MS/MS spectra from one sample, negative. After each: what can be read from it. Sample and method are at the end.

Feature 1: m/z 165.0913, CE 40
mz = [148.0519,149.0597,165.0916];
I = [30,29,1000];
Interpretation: Tentative composition C10H13O2-. This ion alone may not settle the call. Eluted at 380 s.

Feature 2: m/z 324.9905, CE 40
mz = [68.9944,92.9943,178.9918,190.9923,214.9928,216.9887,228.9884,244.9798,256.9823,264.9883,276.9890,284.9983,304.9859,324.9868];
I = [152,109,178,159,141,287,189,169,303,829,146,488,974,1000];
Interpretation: Likely metal adduct ion. (p = 0.73) The spectrum may be mixed. Eluted at 379 s.

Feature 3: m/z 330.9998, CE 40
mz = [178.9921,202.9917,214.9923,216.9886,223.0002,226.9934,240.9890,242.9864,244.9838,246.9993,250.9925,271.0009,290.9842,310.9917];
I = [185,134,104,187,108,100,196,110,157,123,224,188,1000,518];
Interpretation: Likely metal adduct ion. (p = 0.56) The spectrum may be mixed. Eluted at 377 s.

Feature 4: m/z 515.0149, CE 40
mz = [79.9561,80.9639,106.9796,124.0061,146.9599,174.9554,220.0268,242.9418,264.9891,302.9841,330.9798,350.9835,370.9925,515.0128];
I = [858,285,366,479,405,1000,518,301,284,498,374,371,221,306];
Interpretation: Likely inorganic or metal-containing ion. (p = 0.80) The spectrum may be mixed. Eluted at 375 s.

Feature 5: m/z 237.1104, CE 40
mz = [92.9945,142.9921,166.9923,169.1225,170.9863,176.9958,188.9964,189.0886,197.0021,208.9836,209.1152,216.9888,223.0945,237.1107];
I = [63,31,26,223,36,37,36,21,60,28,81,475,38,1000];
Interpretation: The ion is C11H18NaO4-. This ion alone may not settle the call. The spectrum may be mixed. Eluted at 377 s.

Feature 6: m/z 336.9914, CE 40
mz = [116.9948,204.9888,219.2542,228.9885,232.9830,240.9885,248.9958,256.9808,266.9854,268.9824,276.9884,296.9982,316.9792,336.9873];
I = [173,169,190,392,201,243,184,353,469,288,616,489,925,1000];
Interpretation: Unassigned. The spectrum may be mixed. Eluted at 381 s.

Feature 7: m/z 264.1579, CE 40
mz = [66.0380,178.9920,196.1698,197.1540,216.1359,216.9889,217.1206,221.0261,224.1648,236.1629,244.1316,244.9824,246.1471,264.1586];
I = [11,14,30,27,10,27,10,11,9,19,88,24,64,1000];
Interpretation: Neutral losses: H2O to 246.1471, CO to 236.1629. Eluted at 381 s.

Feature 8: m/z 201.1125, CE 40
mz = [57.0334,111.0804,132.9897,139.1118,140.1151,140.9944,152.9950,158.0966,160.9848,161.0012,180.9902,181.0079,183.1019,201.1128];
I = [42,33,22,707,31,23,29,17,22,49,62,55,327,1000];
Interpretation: Tentative composition C10H17O4-. This spectrum alone may not be enough to confirm it. (p = 0.77). Eluted at 364 s.
Peak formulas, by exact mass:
- 57.0334 = C3H5O-
- 111.0804 = C7H11O- (C3H6O3 lost)
- 139.1118 = C9H15O- (CH2O3 lost)
- 183.1019 = C10H15O3- (H2O lost)
- 201.1128 = precursor
Chance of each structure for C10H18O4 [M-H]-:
- Sebacic acid, O=C(O)CCCCCCCCC(=O)O, p=0.24
- 3,4-dimethyloctanedioic acid, CC(CCCC(=O)O)C(C)CC(=O)O, p=0.06
- something else, p=0.70

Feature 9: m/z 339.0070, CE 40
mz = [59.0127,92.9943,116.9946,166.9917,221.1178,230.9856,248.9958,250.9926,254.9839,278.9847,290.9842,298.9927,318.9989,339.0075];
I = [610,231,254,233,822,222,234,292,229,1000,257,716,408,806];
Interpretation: Neutral losses: HF to 318.9989, C2H4O2 to 278.9847. The spectrum may be mixed. Eluted at 369 s.

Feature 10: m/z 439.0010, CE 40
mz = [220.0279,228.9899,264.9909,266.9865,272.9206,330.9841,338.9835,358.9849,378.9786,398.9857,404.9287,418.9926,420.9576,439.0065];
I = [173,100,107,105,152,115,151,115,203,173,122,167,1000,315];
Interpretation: Unassigned. The spectrum may be mixed. Eluted at 382 s.

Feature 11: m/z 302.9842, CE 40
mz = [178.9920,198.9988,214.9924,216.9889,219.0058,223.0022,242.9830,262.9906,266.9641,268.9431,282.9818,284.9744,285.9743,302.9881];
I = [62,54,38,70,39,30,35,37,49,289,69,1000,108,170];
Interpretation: Likely inorganic or metal-containing ion. (p = 0.80) The spectrum may be mixed. Eluted at 361 s.

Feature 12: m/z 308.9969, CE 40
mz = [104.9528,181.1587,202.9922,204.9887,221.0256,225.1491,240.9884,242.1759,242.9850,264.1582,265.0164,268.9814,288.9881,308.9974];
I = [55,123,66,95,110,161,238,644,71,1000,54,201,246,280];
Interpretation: Likely metal adduct ion. (p = 0.51). Eluted at 382 s.

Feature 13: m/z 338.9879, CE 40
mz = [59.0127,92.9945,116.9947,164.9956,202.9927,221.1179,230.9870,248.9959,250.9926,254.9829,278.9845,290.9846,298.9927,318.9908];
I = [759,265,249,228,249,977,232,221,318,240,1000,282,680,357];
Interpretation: No annotation. The spectrum may be mixed. Eluted at 370 s.

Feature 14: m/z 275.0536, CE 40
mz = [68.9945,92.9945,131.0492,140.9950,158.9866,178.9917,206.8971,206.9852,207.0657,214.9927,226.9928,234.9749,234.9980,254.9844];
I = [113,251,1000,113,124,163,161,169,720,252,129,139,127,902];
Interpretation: The ion is C12H12NaO6-. This ion alone may not settle the call. The spectrum may be mixed. Eluted at 366 s.

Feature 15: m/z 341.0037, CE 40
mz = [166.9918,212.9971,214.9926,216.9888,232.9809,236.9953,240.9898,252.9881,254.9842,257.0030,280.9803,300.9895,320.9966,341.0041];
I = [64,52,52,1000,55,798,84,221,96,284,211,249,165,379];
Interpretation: Neutral losses: HF to 320.9966, C2H4O2 to 280.9803. Eluted at 366 s.

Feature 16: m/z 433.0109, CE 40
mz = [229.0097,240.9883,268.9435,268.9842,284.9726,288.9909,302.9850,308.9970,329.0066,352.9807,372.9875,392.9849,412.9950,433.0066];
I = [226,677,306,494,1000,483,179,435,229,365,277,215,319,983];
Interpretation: Likely metal adduct ion. (p = 0.56). Eluted at 380 s.

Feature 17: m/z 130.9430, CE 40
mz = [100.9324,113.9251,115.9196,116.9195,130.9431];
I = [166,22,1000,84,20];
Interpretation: Likely inorganic or metal-containing ion. (p = 0.80). Eluted at 382 s.

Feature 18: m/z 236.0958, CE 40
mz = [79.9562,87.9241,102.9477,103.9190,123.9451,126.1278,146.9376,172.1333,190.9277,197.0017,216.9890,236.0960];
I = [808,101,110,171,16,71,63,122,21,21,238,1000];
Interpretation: Likely formula C9H19NO4S ([M-H]-, ion C9H18NO4S-). (p = 0.85). Eluted at 366 s.
Peak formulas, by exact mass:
- 126.1278 = C8H16N-
- 172.1333 = C9H18NO2- (O2S lost)
- 236.0960 = precursor
Chance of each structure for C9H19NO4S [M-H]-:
- (dibutylamino)-oxomethanesulfonic acid, CCCCN(CCCC)C(=O)S(=O)(=O)O, p=0.34
- something else, p=0.66

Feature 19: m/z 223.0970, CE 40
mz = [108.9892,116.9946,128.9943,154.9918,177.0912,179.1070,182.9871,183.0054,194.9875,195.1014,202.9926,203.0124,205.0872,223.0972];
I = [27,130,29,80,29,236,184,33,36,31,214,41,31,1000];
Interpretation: The ion is C12H15O4-. Eluted at 372 s.

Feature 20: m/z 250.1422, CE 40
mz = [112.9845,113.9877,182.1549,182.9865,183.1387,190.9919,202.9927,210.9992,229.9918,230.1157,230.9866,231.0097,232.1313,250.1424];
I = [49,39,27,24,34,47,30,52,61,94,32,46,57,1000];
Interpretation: The ion is C12H21NNaO3-. This ion alone may not settle the call. Eluted at 369 s.

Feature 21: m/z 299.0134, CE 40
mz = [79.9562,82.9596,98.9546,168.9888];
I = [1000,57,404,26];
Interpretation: Likely inorganic or metal-containing ion. (p = 0.80) The spectrum may be mixed. Eluted at 361 s.

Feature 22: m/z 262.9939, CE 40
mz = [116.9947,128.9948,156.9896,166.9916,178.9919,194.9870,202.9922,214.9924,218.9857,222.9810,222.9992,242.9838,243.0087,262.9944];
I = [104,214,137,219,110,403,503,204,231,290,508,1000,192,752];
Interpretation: Tentative composition C8H2F7O2-. This scan alone may not settle the call. (p = 0.89) The spectrum may be mixed. Eluted at 363 s.
Peak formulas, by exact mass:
- 116.9947 = C5F3-
- 166.9916 = C6F5- (C2H2F2O2 lost)
- 202.9922 = C6HF6O- (C2HFO lost)
- 262.9944 = precursor

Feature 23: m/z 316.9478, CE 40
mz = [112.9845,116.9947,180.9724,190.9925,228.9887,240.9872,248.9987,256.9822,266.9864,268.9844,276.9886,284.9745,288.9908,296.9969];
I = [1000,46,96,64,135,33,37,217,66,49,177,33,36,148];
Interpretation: Likely salt cluster ion: C5HO6F6Na2-. (p = 0.86). Eluted at 375 s.

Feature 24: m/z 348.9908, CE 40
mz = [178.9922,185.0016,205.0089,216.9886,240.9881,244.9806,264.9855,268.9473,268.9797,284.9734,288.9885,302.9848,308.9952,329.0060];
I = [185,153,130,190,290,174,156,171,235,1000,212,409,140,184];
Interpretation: Neutral losses: CH2O2 to 302.9848, CH2O2 + H2O to 284.9734. The spectrum may be mixed. Eluted at 362 s.

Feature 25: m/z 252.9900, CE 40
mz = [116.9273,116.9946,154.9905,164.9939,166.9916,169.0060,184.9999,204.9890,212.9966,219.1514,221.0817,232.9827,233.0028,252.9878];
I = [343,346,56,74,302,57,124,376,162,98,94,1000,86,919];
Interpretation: Likely copper adduct ion: CuC9H11O3Na-. (p = 0.60). Eluted at 372 s.

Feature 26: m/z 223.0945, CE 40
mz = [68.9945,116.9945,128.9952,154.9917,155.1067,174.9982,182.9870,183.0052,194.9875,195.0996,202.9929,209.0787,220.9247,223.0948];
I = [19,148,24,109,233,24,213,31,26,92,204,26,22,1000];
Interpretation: The ion is C10H16NaO4-. This ion alone may not settle the call. The spectrum may be mixed. Eluted at 364 s.

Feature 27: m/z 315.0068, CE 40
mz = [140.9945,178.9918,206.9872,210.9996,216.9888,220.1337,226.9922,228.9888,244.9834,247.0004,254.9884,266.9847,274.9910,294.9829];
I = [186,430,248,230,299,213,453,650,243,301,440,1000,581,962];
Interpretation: Likely cobalt adduct ion: CoC7H16N2O6S-. (p = 0.58) The spectrum may be mixed. Eluted at 379 s.

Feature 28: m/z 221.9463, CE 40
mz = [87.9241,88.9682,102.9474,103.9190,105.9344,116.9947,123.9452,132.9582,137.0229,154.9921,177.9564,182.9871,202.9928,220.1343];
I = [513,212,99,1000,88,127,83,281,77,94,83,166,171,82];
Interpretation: Likely inorganic or metal-containing ion. (p = 0.80). Eluted at 363 s.

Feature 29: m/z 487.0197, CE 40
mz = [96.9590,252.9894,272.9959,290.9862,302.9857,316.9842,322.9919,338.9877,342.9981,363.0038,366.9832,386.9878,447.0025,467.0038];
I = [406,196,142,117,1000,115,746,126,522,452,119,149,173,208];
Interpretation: Likely metal adduct ion. (p = 0.50). Eluted at 383 s.

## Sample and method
Source: Edwardsiella tarda
Acquired on: Agilent 6470A
Medium: M9 minimal medium
Strain: ATCC 15947
Material: Bacterial cells
Treatment: exogenous L-arginine
Time: 5 h
Run details: chromatography: Normal phase; Agilent ZORBAX Eclipse Plus C18 (100 x 2.1 mm, 3.5 µm)
Project: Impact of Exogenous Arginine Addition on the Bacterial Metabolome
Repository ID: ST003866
